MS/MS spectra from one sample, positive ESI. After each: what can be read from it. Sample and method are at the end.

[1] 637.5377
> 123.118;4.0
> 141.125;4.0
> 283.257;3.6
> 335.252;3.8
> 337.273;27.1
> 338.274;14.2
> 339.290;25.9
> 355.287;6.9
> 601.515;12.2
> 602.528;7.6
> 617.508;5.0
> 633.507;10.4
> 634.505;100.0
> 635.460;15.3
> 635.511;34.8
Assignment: Neutral losses: 2 H2O to 601.515. Fragments: 601.515 C39H69O4+, 339.290 C21H39O3+, 337.273 C21H37O3+. Ion formula probably C39H73O6+. Much of the strong signal is not assigned to this ion. Eluted at 654 s.

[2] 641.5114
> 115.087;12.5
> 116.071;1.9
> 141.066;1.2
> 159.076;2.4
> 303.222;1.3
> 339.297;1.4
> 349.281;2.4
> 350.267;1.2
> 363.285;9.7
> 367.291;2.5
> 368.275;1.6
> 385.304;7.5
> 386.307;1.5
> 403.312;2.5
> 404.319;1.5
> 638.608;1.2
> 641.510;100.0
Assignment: Fragments with one fitting formula: 116.071 C5H10NO2+, 115.087 C5H11N2O+. No formula scored well. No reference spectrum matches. Eluted at 719 s.

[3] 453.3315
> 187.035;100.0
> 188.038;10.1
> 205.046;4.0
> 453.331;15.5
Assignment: Ion formula probably C28H46NaO3+. (p = 0.58). Eluted at 639 s.
Chance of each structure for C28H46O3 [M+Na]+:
Cc1c(O)cc2c(c1C=O)OC(C)(CCCC(C)CCCC(C)CCCC(C)C)CC2 (0.11)
Cc1cc(O)c(C=O)c2c1OC(C)(CCCC(C)CCCC(C)CCCC(C)C)CC2 (0.10)
CC(=O)c1c(O)ccc2c1OC(C)(CCCC(C)CCCC(C)CCCC(C)C)CC2 (0.06)
CC(=O)c1cc2c(cc1O)OC(C)(CCCC(C)CCCC(C)CCCC(C)C)CC2 (0.04)
none of these (0.69)

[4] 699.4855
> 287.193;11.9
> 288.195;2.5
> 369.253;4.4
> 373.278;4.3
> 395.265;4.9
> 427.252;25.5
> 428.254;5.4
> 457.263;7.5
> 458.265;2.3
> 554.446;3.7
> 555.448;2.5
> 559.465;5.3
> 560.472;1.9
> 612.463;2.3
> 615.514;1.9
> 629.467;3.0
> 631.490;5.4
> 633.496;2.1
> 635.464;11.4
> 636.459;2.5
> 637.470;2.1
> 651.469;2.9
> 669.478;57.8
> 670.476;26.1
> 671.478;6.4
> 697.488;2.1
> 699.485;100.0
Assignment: Neutral losses: CH2O to 669.478, CH2O2 + H2O to 635.464. No formula scored well. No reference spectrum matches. Eluted at 648 s.

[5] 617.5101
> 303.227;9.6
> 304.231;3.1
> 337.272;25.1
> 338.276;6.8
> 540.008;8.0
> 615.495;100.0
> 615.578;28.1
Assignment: Tentative formulas, best first: C39H69O5+ (63% of fragment height). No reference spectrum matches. Eluted at 719 s.

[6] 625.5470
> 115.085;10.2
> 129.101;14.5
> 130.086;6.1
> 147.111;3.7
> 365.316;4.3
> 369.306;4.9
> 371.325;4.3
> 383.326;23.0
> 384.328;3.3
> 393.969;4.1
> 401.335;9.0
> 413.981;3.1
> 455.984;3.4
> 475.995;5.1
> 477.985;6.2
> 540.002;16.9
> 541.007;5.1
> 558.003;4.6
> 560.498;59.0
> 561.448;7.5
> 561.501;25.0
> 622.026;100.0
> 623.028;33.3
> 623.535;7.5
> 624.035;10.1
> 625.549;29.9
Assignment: The ion is C37H73N2O5+. This scan alone may not settle the call. Eluted at 683 s.

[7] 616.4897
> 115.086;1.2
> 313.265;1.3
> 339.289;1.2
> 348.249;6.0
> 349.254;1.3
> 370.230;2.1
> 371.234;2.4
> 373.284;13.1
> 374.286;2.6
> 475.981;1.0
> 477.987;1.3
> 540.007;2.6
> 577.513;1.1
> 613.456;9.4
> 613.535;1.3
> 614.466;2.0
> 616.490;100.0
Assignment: The ion is C36H67NNaO5+. This ion alone may not settle the call. Eluted at 673 s.

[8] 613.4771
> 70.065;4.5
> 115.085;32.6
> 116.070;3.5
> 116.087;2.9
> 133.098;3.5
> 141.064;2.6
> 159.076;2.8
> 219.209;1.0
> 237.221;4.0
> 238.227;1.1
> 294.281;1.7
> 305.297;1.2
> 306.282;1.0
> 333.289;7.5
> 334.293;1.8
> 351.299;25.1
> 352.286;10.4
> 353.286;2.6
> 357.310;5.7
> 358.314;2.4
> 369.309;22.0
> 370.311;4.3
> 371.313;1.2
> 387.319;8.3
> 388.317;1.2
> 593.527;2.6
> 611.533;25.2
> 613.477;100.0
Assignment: Fragments with one fitting formula: 116.070 C5H10NO2+, 115.085 C5H11N2O+, 70.065 C4H8N+. No formula scored well. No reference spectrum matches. Eluted at 684 s.

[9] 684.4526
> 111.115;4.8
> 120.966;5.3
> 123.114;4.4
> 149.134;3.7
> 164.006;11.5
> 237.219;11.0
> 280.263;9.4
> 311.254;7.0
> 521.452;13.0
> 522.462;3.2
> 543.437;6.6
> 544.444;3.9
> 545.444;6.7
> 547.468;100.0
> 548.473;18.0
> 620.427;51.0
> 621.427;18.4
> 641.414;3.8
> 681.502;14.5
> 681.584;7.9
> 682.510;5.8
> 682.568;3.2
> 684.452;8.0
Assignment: Tentative formulas, best first: C35H68NNaO8P+ (84% of fragment height). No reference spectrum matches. Eluted at 649 s.

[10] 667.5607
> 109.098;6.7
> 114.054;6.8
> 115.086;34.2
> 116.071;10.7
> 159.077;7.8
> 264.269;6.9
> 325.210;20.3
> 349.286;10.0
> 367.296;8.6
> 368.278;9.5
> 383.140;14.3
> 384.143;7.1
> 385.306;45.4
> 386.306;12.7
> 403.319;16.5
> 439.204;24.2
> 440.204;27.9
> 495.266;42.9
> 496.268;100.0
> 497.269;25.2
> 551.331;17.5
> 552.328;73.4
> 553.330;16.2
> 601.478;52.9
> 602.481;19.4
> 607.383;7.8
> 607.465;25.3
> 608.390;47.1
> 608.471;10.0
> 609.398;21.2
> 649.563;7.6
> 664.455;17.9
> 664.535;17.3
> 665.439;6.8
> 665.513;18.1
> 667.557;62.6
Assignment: Fragments with one fitting formula: 116.071 C5H10NO2+, 115.086 C5H11N2O+, 114.054 C5H8NO2+. No formula scored well. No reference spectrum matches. Eluted at 703 s.

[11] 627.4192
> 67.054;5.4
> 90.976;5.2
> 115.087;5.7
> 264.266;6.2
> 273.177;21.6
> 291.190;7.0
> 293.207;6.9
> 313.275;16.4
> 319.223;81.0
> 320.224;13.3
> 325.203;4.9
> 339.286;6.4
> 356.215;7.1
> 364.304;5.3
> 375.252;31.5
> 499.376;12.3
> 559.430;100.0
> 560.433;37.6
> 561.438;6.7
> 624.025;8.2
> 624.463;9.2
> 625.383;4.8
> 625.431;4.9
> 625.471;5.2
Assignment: Fragments with one fitting formula: 115.087 C5H11N2O+, 67.054 C5H7+. No formula scored well. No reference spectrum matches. Eluted at 657 s.

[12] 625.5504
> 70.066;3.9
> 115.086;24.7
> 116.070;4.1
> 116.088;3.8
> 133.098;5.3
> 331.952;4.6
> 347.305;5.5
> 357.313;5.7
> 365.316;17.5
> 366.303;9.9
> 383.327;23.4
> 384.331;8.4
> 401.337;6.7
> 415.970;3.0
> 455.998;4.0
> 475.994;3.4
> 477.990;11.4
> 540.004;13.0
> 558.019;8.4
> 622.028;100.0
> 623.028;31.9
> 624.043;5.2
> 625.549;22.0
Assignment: The ion is C37H73N2O5+. This scan alone may not settle the call. Much of the strong signal is not assigned to this ion. Eluted at 746 s.

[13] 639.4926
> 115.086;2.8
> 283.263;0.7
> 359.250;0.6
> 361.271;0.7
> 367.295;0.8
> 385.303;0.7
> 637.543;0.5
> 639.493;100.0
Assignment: Fragments with one fitting formula: 115.086 C5H11N2O+. Tentative formulas, best first: C36H67N2O7+ (89% of fragment height). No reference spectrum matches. Eluted at 687 s.

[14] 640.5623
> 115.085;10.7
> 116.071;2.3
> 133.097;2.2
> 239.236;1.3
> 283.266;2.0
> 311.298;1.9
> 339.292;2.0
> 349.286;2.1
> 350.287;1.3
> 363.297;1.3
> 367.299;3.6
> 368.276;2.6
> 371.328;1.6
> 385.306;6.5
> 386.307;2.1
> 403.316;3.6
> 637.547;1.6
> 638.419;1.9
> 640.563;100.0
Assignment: The ion is C40H75NNaO3+. This ion alone may not settle the call. Eluted at 728 s.

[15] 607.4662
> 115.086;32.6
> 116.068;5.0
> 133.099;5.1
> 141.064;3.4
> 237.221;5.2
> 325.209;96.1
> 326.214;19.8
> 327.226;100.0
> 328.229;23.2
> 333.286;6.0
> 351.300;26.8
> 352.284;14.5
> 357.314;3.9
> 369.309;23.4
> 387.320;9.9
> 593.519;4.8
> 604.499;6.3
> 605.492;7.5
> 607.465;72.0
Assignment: Fragments with one fitting formula: 116.068 C5H10NO2+, 115.086 C5H11N2O+. Tentative formulas, best first: C35H63N2O6+ (83% of fragment height). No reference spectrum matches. Eluted at 703 s.

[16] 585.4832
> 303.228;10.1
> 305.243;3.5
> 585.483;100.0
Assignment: Tentatively 11-[(9Z,12Z)-octadeca-9,12-dienoyl]oxyoctadecanoic acid, CCCCCC=CCC=CCCCCCCCC(=O)OC(CCCCCCC)CCCCCCCCCC(=O)O or a related isomer (C36H66O4, [M+Na]+). Likely class: Fatty Acyls. (p = 0.51). Eluted at 701 s.
Chance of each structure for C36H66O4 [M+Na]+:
FAHFA 36:2, CCCCCCCCC=CCCCCCCCC(=O)OC(C=CCCCCCCCC)CCCCCCC(=O)O (0.10)
12-[(9Z,12Z)-octadeca-9,12-dienoyl]oxyoctadecanoic acid, CCCCCC=CCC=CCCCCCCCC(=O)OC(CCCCCC)CCCCCCCCCCC(=O)O (0.10)
10-[(9Z,12Z)-octadeca-9,12-dienoyl]oxyoctadecanoic acid, CCCCCC=CCC=CCCCCCCCC(=O)OC(CCCCCCCC)CCCCCCCCC(=O)O (0.06)
[(Z)-octadec-9-enoyl] (Z)-octadec-9-eneperoxoate, CCCCCCCCC=CCCCCCCCC(=O)OOC(=O)CCCCCCCC=CCCCCCCCC (0.05)
11-[(9Z,12Z)-octadeca-9,12-dienoyl]oxyoctadecanoic acid, CCCCCC=CCC=CCCCCCCCC(=O)OC(CCCCCCC)CCCCCCCCCC(=O)O (0.04)
none of these (0.65)

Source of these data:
Source given for the study: food metagenome
MS platform: maXis
Preparation in this study: Ethanol extraction (FoodOmics protocol); C18 reversed-phase UHPLC; Bruker maXis Impact qTOF, positive polarity, MS and MS/MS.
Sample metadata: material: turkey; extract: ethanol; method: C18 reversed-phase UHPLC, maXis Impact, positive mode
Data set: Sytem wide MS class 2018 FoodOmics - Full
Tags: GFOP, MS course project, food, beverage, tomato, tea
